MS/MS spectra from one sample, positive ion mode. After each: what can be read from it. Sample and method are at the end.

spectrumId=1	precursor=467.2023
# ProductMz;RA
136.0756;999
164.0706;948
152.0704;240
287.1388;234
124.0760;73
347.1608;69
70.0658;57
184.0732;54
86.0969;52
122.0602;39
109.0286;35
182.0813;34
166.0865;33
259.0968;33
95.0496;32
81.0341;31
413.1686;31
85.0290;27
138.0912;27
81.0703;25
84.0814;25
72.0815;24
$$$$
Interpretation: Losses from the precursor: C6H12O6 to 287.1388. Formula candidates: C22H31N2O9+ (96% of fragment height). The first would be C22H30N2O9 as [M+H]+. Under C22H31N2O9+: fragments: 347.1608 C18H23N2O5+, 287.1388 C16H19N2O3+, 164.0706 C9H10NO2+, 152.0704 C8H10NO2+, 136.0756 C8H10NO+, 124.0760 C7H10NO+, 86.0969 C5H12N+, 70.0658 C4H8N+. Energy setting: 27.5.

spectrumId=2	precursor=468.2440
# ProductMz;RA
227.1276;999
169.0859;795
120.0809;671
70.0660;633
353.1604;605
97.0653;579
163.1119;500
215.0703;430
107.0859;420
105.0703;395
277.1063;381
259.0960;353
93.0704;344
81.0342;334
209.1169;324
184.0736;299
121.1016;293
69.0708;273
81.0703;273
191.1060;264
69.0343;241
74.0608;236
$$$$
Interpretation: By mass alone: 163.1119 C11H15O+, 121.1016 C9H13+, 120.0809 C8H10N+, 107.0859 C8H11+, 105.0703 C8H9+, 97.0653 C6H9O+, 93.0704 C7H9+, 81.0703 C6H9+. Often a marker: 120.0809 (phenylalanine immonium); isomers are possible. Energy setting: 27.5.

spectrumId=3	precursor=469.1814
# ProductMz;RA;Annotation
191.0814;999;C10H11N2O2+
307.1284;372;C15H19N2O5+
325.1389;307;C15H21N2O6+
81.0341;279;C5H5O+
69.0343;130;C4H5O+
415.1511;115;C21H23N2O7+ (3 H2O lost)
175.0868;114;C10H11N2O+
433.1595;113;
147.0916;110;C9H11N2+
173.0707;107;C10H9N2O+
99.0445;103;C5H7O2+
109.0287;100;C6H5O2+
451.1710;95;C21H27N2O9+ (H2O lost)
289.1177;87;C15H17N2O4+
70.0658;86;C4H8N+
86.0971;75;C5H12N+
397.1364;75;
349.1381;74;
331.1300;73;C17H19N2O5+
83.0497;52;C5H7O+
71.0498;50;C4H7O+
145.0760;47;C9H9N2+
$$$$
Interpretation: Ion formula probably C21H29N2O10+. Estimated probability 0.85. Energy setting: 27.5.

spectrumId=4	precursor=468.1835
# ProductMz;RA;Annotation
338.1201;999;C12H24N3O4S2+
69.0343;581;C4H5O+
149.0743;399;C5H13N2OS+
102.0376;253;C4H8NS+
450.1730;237;C18H32N3O6S2+ (H2O lost)
128.0529;174;C6H10NS+
140.0706;173;C7H10NO2+
76.0222;165;C2H6NS+
70.0659;148;C4H8N+
78.0379;133;C2H8NS+
132.0478;128;C5H10NOS+
321.0938;122;C12H21N2O4S2+
131.0637;94;C5H11N2S+
72.0451;88;C3H6NO+
86.0970;80;C5H12N+
114.0375;79;C5H8NS+
61.0114;74;C2H5S+
98.0604;72;C5H8NO+
275.0879;69;
84.0815;65;C5H10N+
86.0606;64;C4H8NO+
217.1003;61;C9H17N2O2S+
$$$$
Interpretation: Likely formula C18H33N3O7S2 ([M+H]+, ion C18H34N3O7S2+). Likely class: Carboxylic acids and derivatives. Estimated probability 0.74. Energy setting: 27.5.

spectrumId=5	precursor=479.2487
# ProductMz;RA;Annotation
81.0341;999;C5H5O+
193.1222;881;C12H17O2+
267.1589;654;C15H23O4+
285.1693;403;C15H25O5+
95.0496;334;C6H7O+
83.0862;225;C6H11+
91.0549;215;C7H7+
317.0653;213;
86.0970;192;C5H12N+
79.0549;176;C6H7+
119.0858;172;C9H11+
81.0705;166;C6H9+
93.0703;160;C7H9+
70.0658;154;C4H8N+
157.1010;150;C12H13+
105.0703;147;C8H9+
175.1120;146;C12H15O+
67.0549;135;C5H7+
302.0406;131;
95.0860;127;C7H11+
120.0812;122;C8H10N+
111.0805;117;C7H11O+
$$$$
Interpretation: Ion formula probably C23H35N4O7+. The call may need more than this one scan. Estimated probability 0.59. Energy setting: 27.5.

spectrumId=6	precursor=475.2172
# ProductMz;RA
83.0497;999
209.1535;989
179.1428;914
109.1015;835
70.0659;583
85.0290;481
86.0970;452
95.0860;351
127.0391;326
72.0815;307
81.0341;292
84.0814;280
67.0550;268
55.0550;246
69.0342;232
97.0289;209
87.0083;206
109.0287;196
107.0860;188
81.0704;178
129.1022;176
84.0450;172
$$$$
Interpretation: By mass alone: 129.1022 C6H13N2O+, 127.0391 C6H7O3+, 109.1015 C8H13+, 109.0287 C6H5O2+, 107.0860 C8H11+, 97.0289 C5H5O2+, 95.0860 C7H11+, 86.0970 C5H12N+, 85.0290 C4H5O2+, 83.0497 C5H7O+, 81.0704 C6H9+. Often a marker: 86.0970 (leucine or isoleucine immonium); isomers are possible. Energy setting: 27.5.

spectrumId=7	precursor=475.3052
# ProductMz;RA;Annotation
177.0547;999;C10H9O3+
145.0284;462;C9H5O2+
117.0336;190;C8H5O+
67.0550;144;C5H7+
81.0707;139;C6H9+
121.0649;113;C8H9O+
79.0548;108;C6H7+
95.0860;106;C7H11+
55.0550;96;C4H7+
93.0703;92;C7H9+
91.0547;87;C7H7+
98.9845;80;
149.0599;79;C9H9O2+
89.0390;76;C7H5+
105.0701;65;C8H9+
136.9999;63;
81.0341;59;C5H5O+
107.0858;59;C8H11+
131.0852;49;C10H11+
57.0343;47;C3H5O+
69.0707;42;C5H9+
339.2892;42;C21H39O3+
$$$$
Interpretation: Likely formula C28H42O6 ([M+H]+, ion C28H43O6+). Estimated probability 0.85. Energy setting: 27.5.
Structure candidates for C28H42O6 [M+H]+, most likely first: CCCCCCC(CC=CCCCCCCCC(=O)O)OC(=O)C=Cc1ccc(O)c(OC)c1 (0.08); COc1cc(C=CC(=O)OCCCCCCCCC=CCCCCCCCC(=O)O)ccc1O (0.07); COC(=O)C=CCCCCCCCCCCCCCCOC(=O)C=Cc1ccc(O)c(OC)c1 (0.04); none of these (0.81)

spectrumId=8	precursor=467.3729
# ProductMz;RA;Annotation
67.0550;999;C5H7+
109.1015;722;C8H13+
467.3731;624;precursor
313.2736;520;C19H37O3+
57.0708;477;C4H9+
71.0863;316;C5H11+
95.0860;314;C7H11+
81.0705;297;C6H9+
155.0103;279;
98.9846;249;
173.1174;222;C9H17O3+
85.1018;205;C6H13+
83.0862;164;C6H11+
55.0551;126;C4H7+
69.0707;103;C5H9+
239.2372;85;C16H31O+
57.0343;69;C3H5O+
449.2664;67;
97.1017;63;C7H13+
123.1170;56;C9H15+
91.0548;49;C7H7+
119.0858;49;C9H11+
$$$$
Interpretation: Ion formula probably C28H51O5+. Estimated probability 0.81. Energy setting: 27.5.

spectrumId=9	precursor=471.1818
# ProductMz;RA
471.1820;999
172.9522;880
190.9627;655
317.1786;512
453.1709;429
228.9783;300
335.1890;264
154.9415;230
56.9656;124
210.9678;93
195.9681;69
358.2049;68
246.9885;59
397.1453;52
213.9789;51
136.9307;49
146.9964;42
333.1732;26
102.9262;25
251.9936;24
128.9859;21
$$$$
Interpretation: Probably not a sample metabolite as such: iron adduct ion, FeC17H39N2O7S+. Estimated probability 0.50. Energy setting: 27.5.

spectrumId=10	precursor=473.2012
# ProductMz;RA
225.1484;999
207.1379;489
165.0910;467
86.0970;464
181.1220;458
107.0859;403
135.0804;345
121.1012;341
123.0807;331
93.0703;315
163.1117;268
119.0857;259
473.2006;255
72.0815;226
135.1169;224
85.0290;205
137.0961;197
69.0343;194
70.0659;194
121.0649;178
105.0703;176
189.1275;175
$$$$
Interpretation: By mass alone: 163.1117 C11H15O+, 137.0961 C9H13O+, 135.1169 C10H15+, 135.0804 C9H11O+, 123.0807 C8H11O+, 121.1012 C9H13+, 121.0649 C8H9O+, 119.0857 C9H11+, 107.0859 C8H11+, 105.0703 C8H9+, 93.0703 C7H9+, 86.0970 C5H12N+. Often a marker: 86.0970 (leucine or isoleucine immonium); isomers are possible. Energy setting: 27.5.

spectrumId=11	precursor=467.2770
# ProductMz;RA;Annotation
313.2734;999;C19H37O3+
155.0104;532;C3H8O5P+
98.9846;498;H4O4P+
57.0708;342;C4H9+
71.0863;230;C5H11+
95.0860;204;C7H11+
67.0550;171;C5H7+
449.2661;152;C22H42O7P+ (H2O lost)
109.1014;143;C8H13+
81.0706;132;C6H9+
85.1019;132;C6H13+
57.0343;105;C3H5O+
69.0706;95;C5H9+
83.0862;93;C6H11+
239.2368;72;C16H31O+
55.0551;53;C4H7+
97.1015;49;C7H13+
314.2768;34;
229.0467;32;
123.1166;31;
136.9994;29;
116.9948;22;
$$$$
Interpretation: Ion formula probably C22H44O8P+. Likely class: Glycerophospholipids. Estimated probability 0.68. Energy setting: 27.5.

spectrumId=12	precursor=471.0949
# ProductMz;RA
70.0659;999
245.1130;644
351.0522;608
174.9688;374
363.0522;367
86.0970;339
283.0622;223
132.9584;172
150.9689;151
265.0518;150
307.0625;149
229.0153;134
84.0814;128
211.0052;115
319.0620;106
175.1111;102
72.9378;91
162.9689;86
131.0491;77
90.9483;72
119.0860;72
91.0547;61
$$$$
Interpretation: By mass alone: 119.0860 C9H11+, 91.0547 C7H7+, 86.0970 C5H12N+, 84.0814 C5H10N+. Often a marker: 86.0970 (leucine or isoleucine immonium); isomers are possible. Energy setting: 27.5.

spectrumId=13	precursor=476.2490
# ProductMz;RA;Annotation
198.1124;999;C10H16NO3+
216.1229;737;C10H18NO4+
314.1958;331;C16H28NO5+
86.0606;232;C4H8NO+
116.1073;131;C6H14NO+
99.0808;129;C6H11O+
71.0863;120;C5H11+
360.1644;119;
85.0290;102;C4H5O2+
109.0650;100;C7H9O+
81.0706;99;C6H9+
287.0541;89;
133.1014;85;C10H13+
69.0342;82;C4H5O+
378.1762;78;C16H28NO9+ (C6H10O lost)
55.0551;73;C4H7+
170.1175;73;C9H16NO2+
111.0808;71;C7H11O+
97.0288;68;C5H5O2+
127.0391;67;C6H7O3+
91.0549;63;C7H7+
70.0659;62;C4H8N+
$$$$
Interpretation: Ion formula probably C22H38NO10+. Estimated probability 0.81. Energy setting: 27.5.

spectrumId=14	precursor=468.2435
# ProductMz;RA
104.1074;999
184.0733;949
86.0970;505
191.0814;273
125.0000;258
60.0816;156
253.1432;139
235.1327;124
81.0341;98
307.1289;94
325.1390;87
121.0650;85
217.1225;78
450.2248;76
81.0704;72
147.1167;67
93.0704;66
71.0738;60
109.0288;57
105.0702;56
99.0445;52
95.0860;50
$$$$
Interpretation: By mass alone: 147.1167 C11H15+, 121.0650 C8H9O+, 109.0288 C6H5O2+, 105.0702 C8H9+, 104.1074 C5H14NO+, 99.0445 C5H7O2+, 93.0704 C7H9+, 86.0970 C5H12N+, 81.0704 C6H9+. Often a marker: 104.1074 (choline); isomers are possible. Energy setting: 27.5.

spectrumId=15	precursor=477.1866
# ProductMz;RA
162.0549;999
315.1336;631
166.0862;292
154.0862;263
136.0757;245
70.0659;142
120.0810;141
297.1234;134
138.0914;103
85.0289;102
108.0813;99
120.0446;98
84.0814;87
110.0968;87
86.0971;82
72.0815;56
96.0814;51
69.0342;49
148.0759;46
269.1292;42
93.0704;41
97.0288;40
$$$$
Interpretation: Losses from the precursor: C6H10O5 to 315.1336, C6H12O6 to 297.1234. Formula candidates: C23H29N2O9+ (79% of fragment height). Under C23H29N2O9+: main product ions: 315.1336 C17H19N2O4+, 297.1234 C17H17N2O3+, 269.1292 C16H17N2O2+, 166.0862 C9H12NO2+, 162.0549 C9H8NO2+, 154.0862 C8H12NO2+, 148.0759 C9H10NO+, 138.0914 C8H12NO+, 136.0757 C8H10NO+, 120.0810 C8H10N+, 120.0446 C7H6NO+, 110.0968 C7H12N+, 108.0813 C7H10N+, 97.0288 C5H5O2+, 96.0814 C6H10N+, 93.0704 C7H9+, 86.0971 C5H12N+, 85.0289 C4H5O2+, 84.0814 C5H10N+, 72.0815 C4H10N+, 70.0659 C4H8N+, 69.0342 C4H5O+. Energy setting: 27.5.

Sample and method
Source given for the study: Vachellia farnesiana
Instrument: Q Exactive
Data set: Reference metabolome of Vachellia farnesiana, several tissues, redundant spectra removed
